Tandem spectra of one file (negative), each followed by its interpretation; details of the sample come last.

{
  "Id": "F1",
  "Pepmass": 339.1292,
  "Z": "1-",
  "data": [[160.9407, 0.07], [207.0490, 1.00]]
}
Ion formula C13H23O10-; adduct and structure open. A better scan would help confirm this. Observed at 22.2 min. Collision energy 35.

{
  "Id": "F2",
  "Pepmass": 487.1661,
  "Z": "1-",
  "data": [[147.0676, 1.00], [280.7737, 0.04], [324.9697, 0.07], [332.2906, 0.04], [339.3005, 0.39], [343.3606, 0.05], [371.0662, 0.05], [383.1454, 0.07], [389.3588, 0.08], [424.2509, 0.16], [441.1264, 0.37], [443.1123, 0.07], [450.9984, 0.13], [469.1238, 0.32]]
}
Ion formula probably C18H31O15-. Observed at 22.1 min. Collision energy 35.

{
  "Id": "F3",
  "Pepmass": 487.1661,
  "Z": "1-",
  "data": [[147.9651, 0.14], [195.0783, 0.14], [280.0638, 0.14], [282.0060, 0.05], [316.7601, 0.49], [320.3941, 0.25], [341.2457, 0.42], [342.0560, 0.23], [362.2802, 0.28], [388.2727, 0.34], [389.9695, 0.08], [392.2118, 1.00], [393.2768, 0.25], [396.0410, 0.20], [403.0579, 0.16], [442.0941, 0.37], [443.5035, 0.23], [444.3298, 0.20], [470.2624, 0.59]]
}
Ion formula probably C18H31O15-. A better scan would help confirm this. Much of the strong signal is not assigned to this ion. Observed at 22.4 min. Collision energy 35.

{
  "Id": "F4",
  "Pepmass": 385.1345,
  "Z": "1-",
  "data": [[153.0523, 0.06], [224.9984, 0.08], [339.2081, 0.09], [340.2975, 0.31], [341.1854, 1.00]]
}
Ion formula probably C14H25O12-. This ion alone may not settle the call. Much of the strong signal is not assigned to this ion. Observed at 22.0 min. Collision energy 35.

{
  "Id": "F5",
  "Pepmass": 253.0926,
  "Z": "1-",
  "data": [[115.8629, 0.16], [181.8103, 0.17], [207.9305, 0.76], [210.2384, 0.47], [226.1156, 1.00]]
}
Ion formula probably C9H17O8-. A better scan would help confirm this. Much of the strong signal is not assigned to this ion. Observed at 22.3 min. Collision energy 35.

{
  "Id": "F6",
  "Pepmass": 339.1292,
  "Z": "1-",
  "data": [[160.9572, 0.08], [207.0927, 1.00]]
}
Ion formula C13H23O10-; adduct and structure open. A better scan would help confirm this. Much of the strong signal is not assigned to this ion. Observed at 22.2 min. Collision energy 35.

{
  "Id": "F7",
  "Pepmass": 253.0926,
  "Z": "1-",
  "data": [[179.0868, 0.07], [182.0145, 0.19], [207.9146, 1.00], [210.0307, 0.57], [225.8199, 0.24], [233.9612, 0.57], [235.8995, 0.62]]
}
Ion formula probably C9H17O8-. Much of the strong signal is not assigned to this ion. Observed at 22.3 min. Collision energy 35.

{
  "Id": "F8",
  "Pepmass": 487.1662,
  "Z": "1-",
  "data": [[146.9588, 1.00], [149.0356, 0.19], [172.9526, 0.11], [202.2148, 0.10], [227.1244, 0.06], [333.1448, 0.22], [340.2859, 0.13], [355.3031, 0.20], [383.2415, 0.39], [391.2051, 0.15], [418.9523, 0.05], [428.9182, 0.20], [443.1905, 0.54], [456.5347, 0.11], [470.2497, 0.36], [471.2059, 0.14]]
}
Ion formula probably C18H31O15-. A better scan would help confirm this. Much of the strong signal is not assigned to this ion. Observed at 22.0 min. Collision energy 35.

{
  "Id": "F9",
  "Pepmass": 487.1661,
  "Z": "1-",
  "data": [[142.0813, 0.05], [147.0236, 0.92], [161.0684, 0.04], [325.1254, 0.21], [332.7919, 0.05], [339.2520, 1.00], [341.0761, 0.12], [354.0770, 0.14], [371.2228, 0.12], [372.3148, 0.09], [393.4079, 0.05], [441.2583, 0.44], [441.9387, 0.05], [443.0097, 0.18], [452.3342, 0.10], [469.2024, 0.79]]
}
Ion formula probably C18H31O15-. A better scan would help confirm this. Much of the strong signal is not assigned to this ion. Observed at 22.1 min. Collision energy 35.

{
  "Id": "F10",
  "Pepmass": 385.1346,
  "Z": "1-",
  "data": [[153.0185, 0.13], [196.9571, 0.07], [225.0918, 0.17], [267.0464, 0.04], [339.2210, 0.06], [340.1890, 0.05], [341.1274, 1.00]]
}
Ion formula probably C14H25O12-. This ion alone may not settle the call. Much of the strong signal is not assigned to this ion. Observed at 21.9 min. Collision energy 35.

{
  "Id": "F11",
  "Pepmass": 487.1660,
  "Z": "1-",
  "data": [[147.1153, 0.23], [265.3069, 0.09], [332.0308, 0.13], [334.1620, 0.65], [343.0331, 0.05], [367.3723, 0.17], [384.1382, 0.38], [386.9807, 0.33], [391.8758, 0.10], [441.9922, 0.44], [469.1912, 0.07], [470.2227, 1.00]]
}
Ion formula probably C18H31O15-. A better scan would help confirm this. Much of the strong signal is not assigned to this ion. Observed at 22.3 min. Collision energy 35.

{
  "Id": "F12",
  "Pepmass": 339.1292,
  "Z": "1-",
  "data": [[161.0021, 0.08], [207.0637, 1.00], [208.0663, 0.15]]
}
Ion formula C13H23O10-; adduct and structure open. A better scan would help confirm this. Much of the strong signal is not assigned to this ion. Observed at 21.9 min. Collision energy 35.

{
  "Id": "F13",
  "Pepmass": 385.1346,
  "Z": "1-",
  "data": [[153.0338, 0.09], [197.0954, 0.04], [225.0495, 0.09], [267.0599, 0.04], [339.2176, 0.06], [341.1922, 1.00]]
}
Ion formula probably C14H25O12-. This ion alone may not settle the call. Much of the strong signal is not assigned to this ion. Observed at 22.1 min. Collision energy 35.

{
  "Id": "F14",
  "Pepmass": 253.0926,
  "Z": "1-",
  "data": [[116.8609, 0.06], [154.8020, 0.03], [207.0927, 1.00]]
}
Ion formula probably C9H17O8-. Much of the strong signal is not assigned to this ion. Observed at 22.5 min. Collision energy 35.

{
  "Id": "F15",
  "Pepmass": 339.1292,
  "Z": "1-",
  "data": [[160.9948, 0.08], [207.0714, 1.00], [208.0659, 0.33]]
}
Ion formula C13H23O10-; adduct and structure open. A better scan would help confirm this. Observed at 21.9 min. Collision energy 35.

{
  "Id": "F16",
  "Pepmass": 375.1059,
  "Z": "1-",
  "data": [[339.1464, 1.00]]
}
Ion formula probably C13H24ClO10-. This ion alone may not settle the call. Much of the strong signal is not assigned to this ion. Observed at 22.3 min. Collision energy 35.

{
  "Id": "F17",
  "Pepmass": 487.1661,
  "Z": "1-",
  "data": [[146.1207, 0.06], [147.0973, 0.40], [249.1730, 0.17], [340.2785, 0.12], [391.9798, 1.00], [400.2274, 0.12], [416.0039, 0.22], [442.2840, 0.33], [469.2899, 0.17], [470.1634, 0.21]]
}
Ion formula probably C18H31O15-. A better scan would help confirm this. Much of the strong signal is not assigned to this ion. Observed at 22.4 min. Collision energy 35.

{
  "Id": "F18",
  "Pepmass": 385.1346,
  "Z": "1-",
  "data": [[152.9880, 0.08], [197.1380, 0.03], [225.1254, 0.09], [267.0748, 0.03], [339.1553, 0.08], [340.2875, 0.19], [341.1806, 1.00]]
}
Ion formula probably C14H25O12-. This ion alone may not settle the call. Much of the strong signal is not assigned to this ion. Observed at 22.1 min. Collision energy 35.

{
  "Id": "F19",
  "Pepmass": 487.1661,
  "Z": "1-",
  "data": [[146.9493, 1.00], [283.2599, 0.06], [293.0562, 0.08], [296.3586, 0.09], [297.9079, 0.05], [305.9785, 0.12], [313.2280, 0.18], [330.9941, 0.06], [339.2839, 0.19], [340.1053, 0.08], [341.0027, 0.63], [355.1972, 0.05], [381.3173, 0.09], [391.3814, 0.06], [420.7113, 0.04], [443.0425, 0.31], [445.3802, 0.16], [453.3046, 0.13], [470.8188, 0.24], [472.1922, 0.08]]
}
Ion formula probably C18H31O15-. A better scan would help confirm this. Much of the strong signal is not assigned to this ion. Observed at 22.1 min. Collision energy 35.

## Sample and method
Listed for the study as a whole: Petroselinum crispum, blank sample
Instrument: LTQ-FT (Thermo Fisher Scientific)
Sample metadata: cultivar: Paramount; organism: Petroselinum crispum; treatment: cultivation shelf grown; tissue: shoot
Project: LC-MS analysis of parsley
